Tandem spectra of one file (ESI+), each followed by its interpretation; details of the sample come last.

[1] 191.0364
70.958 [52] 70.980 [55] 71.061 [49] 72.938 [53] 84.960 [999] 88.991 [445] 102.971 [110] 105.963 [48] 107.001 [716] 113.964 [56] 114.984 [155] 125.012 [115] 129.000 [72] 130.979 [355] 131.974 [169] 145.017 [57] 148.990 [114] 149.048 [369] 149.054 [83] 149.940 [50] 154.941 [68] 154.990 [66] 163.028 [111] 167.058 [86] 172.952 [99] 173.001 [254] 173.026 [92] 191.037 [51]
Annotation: Probably not a sample metabolite as such: calcium adduct ion, CaC7H9N3O+. Confidence 0.61. Retention 4.6 min.

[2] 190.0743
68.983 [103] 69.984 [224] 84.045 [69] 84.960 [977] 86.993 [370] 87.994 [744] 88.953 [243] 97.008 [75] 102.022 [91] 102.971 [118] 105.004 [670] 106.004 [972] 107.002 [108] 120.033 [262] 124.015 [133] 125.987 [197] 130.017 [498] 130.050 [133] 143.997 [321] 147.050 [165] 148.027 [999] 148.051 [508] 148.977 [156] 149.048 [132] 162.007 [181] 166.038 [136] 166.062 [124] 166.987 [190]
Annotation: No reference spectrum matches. No formula scored well. Losses from the precursor: C3H6 to 148.027. Low-mass fragments fit 84.045 C4H6NO+. Retention 4.6 min.

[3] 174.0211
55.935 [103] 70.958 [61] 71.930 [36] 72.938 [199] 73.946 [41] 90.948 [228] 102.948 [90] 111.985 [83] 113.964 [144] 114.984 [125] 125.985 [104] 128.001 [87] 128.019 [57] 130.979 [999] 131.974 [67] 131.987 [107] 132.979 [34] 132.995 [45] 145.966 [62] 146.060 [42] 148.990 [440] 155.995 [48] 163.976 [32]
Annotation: Reads as inorganic or metal-containing ion. Confidence 0.80. Retention 4.6 min.

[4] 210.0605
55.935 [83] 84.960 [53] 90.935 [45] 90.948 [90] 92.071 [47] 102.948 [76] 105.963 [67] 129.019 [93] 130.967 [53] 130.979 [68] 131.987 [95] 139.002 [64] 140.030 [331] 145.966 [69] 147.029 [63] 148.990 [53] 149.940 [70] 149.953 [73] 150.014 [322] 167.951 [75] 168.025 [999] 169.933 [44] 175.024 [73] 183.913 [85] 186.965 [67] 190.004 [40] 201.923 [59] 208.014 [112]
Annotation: Composition C6H12NO7+; not identified further. Much of the strong signal is not assigned to this ion. Retention 4.6 min.

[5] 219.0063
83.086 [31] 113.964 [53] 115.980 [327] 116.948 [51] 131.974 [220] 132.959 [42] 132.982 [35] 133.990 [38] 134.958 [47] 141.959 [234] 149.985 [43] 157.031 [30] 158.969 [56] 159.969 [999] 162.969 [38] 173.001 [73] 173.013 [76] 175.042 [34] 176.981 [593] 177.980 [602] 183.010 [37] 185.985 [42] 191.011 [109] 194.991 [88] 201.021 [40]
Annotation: Reads as inorganic or metal-containing ion. Confidence 0.80. Retention 4.6 min.

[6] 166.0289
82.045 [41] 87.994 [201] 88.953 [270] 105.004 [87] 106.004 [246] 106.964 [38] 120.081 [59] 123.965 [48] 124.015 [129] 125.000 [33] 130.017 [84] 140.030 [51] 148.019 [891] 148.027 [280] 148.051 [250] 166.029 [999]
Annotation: Probably not a sample metabolite as such: calcium adduct ion, CaC5H8N3O+. Confidence 0.57. Retention 4.6 min.

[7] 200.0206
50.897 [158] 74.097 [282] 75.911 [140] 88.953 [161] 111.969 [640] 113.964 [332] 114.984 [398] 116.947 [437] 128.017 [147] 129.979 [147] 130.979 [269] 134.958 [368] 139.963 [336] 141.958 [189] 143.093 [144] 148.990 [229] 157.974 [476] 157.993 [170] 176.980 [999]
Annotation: Reads as inorganic or metal-containing ion. Confidence 0.80. Retention 4.6 min.

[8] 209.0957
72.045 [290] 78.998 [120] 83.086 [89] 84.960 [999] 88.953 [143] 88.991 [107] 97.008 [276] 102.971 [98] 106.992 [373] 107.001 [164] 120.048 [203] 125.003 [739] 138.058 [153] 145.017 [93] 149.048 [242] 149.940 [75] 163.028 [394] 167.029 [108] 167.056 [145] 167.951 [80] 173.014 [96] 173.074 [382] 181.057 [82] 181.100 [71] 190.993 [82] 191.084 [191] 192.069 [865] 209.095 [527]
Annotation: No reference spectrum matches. No formula scored well. Losses from the precursor: 2 H2O to 173.074. Low-mass fragments fit 83.086 C6H11+, 72.045 C3H6NO+. Retention 4.6 min.

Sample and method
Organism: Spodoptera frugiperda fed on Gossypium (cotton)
Instrument: Q Exactive
Preparation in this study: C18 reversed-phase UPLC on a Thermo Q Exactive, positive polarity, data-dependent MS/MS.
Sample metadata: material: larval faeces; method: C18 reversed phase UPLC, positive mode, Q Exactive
Dataset: Massive Cotton pos gutcontent faeces
Repository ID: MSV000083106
